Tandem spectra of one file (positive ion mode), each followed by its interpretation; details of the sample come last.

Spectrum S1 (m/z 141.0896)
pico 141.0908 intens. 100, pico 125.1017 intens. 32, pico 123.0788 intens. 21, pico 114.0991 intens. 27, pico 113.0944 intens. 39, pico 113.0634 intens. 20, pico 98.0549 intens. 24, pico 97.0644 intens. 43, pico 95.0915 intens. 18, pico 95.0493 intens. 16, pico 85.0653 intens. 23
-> Ion formula C8H13O2+; adduct and structure open. A better scan would help confirm this. RT 1.7 min.

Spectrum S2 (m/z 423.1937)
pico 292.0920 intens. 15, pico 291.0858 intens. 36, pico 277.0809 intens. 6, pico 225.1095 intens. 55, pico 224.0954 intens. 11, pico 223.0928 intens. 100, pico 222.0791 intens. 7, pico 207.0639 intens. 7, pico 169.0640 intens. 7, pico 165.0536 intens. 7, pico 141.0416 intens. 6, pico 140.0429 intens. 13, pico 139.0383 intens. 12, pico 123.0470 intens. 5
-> Ion formula probably C20H32NaO8+. A better scan would help confirm this. RT 2.0 min.

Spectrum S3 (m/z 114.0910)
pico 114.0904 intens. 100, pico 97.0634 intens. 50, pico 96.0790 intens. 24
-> Ion C6H12NO+, likely [M+H]+ of C6H11NO; structure open. A better scan would help confirm this. RT 1.9 min.
Chance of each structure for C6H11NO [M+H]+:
  0.23 1-imino-4-methylpentan-3-one, CC(C)C(=O)CC=N
  0.05 CCC(O)=CC(C)=N
  0.72 something else

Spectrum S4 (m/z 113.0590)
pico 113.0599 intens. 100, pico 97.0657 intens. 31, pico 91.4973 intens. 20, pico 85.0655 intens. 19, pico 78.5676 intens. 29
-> Ion formula probably C6H9O2+. A better scan would help confirm this. RT 1.1 min.

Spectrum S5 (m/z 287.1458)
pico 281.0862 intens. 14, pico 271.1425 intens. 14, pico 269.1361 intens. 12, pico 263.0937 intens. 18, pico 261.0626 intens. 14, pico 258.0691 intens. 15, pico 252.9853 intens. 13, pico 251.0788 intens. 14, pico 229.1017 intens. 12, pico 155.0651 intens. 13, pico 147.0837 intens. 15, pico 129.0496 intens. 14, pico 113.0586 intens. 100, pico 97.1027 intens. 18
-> Neutral losses: H2O to 269.1361. Fragments with one fitting formula: 97.1027 C7H13+. RT 1.9 min.

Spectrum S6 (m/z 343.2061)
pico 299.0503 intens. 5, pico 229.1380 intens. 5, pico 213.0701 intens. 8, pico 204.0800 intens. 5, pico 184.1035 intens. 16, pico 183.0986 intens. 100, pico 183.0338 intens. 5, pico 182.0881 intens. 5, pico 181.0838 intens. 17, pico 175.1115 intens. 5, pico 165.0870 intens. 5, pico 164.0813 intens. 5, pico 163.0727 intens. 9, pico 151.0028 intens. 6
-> Ion formula C16H32NaO6+; adduct and structure open. A better scan would help confirm this. RT 1.5 min.

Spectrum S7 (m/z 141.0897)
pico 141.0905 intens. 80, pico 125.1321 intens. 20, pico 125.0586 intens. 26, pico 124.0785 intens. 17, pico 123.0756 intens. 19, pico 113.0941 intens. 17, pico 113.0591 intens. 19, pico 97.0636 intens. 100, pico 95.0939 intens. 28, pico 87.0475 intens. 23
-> Fragments: 125.0586 C7H9O2+, 113.0591 C6H9O2+, 97.0636 C6H9O+. Ion formula probably C8H13O2+. RT 1.1 min.

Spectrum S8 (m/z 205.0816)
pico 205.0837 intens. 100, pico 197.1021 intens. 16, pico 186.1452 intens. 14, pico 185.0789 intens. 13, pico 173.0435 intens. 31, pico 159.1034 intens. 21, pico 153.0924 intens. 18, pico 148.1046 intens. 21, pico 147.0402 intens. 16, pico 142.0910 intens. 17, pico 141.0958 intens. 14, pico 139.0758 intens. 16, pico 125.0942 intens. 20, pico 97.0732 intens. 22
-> Ion formula C10H14NaO3+; adduct and structure open. Another ion of the same compound would help confirm this. RT 1.9 min.

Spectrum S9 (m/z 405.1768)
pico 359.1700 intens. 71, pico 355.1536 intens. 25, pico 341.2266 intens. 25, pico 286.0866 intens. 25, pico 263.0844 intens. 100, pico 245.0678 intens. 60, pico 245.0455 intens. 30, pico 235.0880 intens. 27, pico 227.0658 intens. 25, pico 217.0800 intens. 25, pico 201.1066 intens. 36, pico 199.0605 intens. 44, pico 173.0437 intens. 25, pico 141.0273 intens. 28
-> Tentative formulas, best first: C20H26FN4O2S+, score 0.77. Top candidate: [M+H]+ of C20H25FN4O2S. If C20H26FN4O2S+: fragments: 359.1700 C19H24FN4S+, 355.1536 C19H20FN4O2+. Neutral losses: CH2O2 to 359.1700. RT 1.4 min.

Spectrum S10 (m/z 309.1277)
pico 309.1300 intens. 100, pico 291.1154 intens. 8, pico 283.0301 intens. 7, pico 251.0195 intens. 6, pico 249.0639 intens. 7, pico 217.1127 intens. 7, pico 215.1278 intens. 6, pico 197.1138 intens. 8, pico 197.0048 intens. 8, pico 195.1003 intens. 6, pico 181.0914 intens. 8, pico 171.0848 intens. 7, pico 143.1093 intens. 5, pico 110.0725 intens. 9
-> Ion formula probably C14H22NaO6+. Another ion of the same compound would help confirm this. RT 1.4 min.

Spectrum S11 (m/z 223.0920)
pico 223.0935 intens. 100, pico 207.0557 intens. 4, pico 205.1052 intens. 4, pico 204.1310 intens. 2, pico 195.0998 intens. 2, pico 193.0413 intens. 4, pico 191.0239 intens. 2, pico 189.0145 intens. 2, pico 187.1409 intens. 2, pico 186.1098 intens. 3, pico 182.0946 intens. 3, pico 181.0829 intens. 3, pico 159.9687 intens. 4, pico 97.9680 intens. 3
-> Ion formula probably C10H16NaO4+. A better scan would help confirm this. RT 1.9 min.

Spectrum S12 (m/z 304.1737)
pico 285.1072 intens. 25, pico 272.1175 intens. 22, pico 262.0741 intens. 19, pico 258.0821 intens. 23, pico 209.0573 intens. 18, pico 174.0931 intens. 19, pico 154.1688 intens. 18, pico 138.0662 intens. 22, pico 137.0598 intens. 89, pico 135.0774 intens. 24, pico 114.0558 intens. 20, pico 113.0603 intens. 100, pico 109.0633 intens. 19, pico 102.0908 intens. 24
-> Tentative formulas, best first: C14H26NO6+, score 0.64. If C14H26NO6+: main product ions: 137.0598 C8H9O2+, 113.0603 C6H9O2+. RT 2.1 min.

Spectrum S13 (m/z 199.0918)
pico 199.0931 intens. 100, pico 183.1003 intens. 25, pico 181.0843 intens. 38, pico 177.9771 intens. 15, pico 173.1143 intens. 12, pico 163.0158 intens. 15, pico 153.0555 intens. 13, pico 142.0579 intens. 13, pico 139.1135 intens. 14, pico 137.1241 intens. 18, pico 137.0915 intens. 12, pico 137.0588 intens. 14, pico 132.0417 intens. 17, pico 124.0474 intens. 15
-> Ion formula probably C8H16NaO4+. Another ion of the same compound would help confirm this. RT 1.1 min.

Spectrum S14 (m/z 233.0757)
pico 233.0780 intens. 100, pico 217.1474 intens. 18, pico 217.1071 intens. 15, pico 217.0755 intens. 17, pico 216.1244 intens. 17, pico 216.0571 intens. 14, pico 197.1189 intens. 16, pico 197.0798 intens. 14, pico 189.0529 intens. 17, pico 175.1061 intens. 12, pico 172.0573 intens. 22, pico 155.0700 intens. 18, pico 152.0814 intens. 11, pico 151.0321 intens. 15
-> Ion formula probably C11H14NaO4+. Another ion of the same compound would help confirm this. RT 1.5 min.

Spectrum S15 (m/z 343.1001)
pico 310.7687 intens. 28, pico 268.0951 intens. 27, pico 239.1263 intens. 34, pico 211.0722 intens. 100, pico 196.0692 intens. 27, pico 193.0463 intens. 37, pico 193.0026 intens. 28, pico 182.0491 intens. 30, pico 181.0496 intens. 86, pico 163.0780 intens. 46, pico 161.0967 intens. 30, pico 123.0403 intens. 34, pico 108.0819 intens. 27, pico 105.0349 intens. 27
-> Neutral losses: C6H10O5 to 181.0496. Fragments with one fitting formula: 108.0819 C7H10N+. RT 2.1 min.

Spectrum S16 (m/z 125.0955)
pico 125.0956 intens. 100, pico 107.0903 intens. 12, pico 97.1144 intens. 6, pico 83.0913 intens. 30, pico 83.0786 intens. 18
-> Ion formula probably C8H13O+. A better scan would help confirm this. RT 1.3 min.

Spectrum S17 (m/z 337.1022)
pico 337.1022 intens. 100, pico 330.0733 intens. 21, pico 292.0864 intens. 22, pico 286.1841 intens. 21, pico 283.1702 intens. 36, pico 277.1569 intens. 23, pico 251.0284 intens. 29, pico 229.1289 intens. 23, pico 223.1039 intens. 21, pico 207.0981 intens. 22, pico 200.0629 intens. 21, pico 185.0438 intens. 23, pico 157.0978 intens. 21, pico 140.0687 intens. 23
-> Ion formula C18H18NaO5+; adduct and structure open. Another ion of the same compound would help confirm this. Much of the strong signal is not assigned to this ion. RT 2.0 min.

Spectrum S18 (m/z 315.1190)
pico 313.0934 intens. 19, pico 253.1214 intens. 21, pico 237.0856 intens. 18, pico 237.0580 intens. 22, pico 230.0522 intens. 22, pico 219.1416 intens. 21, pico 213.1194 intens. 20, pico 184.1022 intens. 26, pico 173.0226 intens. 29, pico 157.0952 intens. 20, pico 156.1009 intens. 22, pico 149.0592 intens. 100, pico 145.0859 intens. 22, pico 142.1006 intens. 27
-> Ion formula probably C18H19O5+. A better scan would help confirm this. RT 1.5 min.

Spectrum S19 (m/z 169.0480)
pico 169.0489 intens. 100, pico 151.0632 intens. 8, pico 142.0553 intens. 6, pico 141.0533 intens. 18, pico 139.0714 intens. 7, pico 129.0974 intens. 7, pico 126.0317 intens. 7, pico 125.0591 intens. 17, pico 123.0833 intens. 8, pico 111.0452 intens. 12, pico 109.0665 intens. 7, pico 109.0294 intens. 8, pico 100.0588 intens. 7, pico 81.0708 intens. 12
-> Ion formula probably C8H9O4+. A better scan would help confirm this. RT 2.1 min.

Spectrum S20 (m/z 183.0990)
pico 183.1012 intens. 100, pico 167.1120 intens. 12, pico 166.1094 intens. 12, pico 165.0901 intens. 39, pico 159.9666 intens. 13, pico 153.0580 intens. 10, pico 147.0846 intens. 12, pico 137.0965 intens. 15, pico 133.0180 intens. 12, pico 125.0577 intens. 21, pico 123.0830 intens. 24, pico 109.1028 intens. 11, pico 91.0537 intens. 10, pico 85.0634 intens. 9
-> Ion formula probably C10H15O3+. May be an in-source fragment. RT 1.9 min.

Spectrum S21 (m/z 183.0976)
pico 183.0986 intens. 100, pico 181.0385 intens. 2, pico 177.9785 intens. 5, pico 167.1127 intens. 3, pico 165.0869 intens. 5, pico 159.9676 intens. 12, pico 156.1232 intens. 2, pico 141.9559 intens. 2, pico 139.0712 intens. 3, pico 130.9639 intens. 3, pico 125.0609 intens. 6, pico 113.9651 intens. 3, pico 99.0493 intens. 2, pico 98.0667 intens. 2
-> Reads as inorganic or metal-containing ion. A better scan would help confirm this. RT 1.3 min.

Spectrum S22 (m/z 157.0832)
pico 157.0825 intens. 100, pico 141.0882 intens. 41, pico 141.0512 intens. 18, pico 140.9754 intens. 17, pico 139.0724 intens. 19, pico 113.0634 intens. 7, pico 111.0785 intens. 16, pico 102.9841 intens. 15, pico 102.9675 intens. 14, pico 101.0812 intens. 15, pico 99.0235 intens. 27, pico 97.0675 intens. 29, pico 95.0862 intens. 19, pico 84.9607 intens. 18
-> Ion formula probably C6H14NaO3+. A better scan would help confirm this. RT 1.1 min.

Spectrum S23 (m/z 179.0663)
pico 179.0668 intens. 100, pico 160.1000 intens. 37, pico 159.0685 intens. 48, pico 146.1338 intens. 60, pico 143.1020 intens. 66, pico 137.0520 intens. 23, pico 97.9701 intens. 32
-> Ion formula probably C8H12NaO3+. Another ion of the same compound would help confirm this. Much of the strong signal is not assigned to this ion. RT 1.6 min.

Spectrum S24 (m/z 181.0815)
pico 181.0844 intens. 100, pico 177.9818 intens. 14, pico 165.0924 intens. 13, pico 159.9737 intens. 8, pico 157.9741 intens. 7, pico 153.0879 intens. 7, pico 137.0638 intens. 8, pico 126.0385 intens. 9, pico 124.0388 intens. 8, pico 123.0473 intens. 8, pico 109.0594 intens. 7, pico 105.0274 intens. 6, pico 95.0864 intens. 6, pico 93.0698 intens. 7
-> Ion formula probably C8H14NaO3+. Another ion of the same compound would help confirm this. RT 1.7 min.

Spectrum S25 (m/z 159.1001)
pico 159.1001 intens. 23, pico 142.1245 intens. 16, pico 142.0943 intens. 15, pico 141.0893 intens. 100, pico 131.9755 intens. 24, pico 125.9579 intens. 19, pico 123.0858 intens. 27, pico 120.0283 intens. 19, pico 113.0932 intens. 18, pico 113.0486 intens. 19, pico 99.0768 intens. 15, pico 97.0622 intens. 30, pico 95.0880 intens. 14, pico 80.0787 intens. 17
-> Ion formula C8H15O3+; adduct and structure open. A better scan would help confirm this. Much of the strong signal is not assigned to this ion. RT 1.6 min.

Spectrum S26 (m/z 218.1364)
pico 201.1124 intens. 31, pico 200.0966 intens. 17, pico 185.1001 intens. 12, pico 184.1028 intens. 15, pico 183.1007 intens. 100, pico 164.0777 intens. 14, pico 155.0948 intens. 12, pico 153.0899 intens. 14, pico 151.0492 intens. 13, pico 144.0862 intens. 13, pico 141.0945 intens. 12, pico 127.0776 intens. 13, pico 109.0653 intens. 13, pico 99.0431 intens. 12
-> Ion formula C10H20NO4+; adduct and structure open. A better scan would help confirm this. RT 1.9 min.

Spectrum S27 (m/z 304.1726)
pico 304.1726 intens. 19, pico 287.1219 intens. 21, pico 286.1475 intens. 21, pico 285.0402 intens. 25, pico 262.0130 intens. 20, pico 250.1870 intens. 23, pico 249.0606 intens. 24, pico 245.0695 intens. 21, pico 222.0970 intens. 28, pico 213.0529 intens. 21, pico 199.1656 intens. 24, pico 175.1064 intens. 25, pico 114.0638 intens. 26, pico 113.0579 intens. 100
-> Ion formula probably C14H26NO6+. A better scan would help confirm this. Much of the strong signal is not assigned to this ion. RT 1.5 min.

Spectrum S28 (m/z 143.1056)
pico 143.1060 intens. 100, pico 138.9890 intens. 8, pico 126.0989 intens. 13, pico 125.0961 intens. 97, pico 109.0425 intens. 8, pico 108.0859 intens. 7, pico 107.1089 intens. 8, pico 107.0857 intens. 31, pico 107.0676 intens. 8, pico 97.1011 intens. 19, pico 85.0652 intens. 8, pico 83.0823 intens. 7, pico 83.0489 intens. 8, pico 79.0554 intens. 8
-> Fragment formulas: 125.0961 C8H13O+, 107.0857 C8H11+, 97.1011 C7H13+, 83.0489 C5H7O+. Ion C8H15O2+, likely [M+H]+ of C8H14O2; structure open. RT 1.4 min.
Chance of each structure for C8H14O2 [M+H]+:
  0.28 CCCC1CCCC(=O)O1
  0.09 gamma-Octanolactone, CCCCC1CCC(=O)O1
  0.05 4-butyl-2-methylidene-1,3-dioxolane, C=C1OCC(CCCC)O1
  0.58 something else

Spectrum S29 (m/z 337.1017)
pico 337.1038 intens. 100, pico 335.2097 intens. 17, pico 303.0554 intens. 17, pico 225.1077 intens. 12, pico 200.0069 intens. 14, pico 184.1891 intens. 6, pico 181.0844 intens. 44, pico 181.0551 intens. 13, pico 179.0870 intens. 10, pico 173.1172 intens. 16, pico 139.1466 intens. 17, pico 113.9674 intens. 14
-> Ion formula probably C18H18NaO5+. Another ion of the same compound would help confirm this. RT 1.6 min.

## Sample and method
Mass spectrometer: maXis
Method: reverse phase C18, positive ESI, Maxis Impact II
Run type: blank
Title: Lululemon clothes study
Accession: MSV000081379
